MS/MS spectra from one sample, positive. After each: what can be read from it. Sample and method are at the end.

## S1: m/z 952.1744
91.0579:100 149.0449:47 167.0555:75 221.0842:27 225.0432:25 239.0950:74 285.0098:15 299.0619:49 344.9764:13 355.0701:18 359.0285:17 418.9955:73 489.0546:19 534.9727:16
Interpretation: Reads as siloxane background ion. Confidence 0.95. RT = 12.7 min

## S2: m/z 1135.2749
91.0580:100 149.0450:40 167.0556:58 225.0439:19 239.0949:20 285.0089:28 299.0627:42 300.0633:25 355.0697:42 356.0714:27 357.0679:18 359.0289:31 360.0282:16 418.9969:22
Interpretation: Low-mass fragments fit 149.0450 C5H9O5+. RT = 12.8 min

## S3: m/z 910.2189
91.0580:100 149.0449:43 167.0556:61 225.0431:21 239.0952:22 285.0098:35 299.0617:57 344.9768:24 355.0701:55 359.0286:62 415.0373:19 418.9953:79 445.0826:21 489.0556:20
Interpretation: Reads as siloxane background ion. Confidence 0.95. RT = 12.8 min

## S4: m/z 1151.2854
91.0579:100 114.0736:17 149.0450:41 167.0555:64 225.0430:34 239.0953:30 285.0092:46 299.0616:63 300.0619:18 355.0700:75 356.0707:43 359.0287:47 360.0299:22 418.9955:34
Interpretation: Reads as siloxane background ion. Confidence 0.95. RT = 12.9 min

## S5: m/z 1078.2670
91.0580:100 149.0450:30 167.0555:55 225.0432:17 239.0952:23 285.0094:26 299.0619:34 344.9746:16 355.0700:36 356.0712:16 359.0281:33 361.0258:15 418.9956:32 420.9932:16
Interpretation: Reads as siloxane background ion. Confidence 0.95. RT = 12.9 min

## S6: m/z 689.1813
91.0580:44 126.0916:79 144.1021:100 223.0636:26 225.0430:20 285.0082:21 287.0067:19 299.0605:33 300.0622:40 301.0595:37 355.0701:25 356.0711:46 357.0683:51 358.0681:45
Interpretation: Low-mass fragments fit 144.1021 C7H14NO2+, 126.0916 C7H12NO+. RT = 13.0 min

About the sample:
Source given for the study: environmental samples
Mass spectrometer: Q Exactive
Preparation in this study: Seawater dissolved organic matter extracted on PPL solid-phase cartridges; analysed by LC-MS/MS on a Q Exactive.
Setting: coastal survey (SMART)
Material: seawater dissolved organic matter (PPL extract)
Extract: PPL solid phase extraction
Title: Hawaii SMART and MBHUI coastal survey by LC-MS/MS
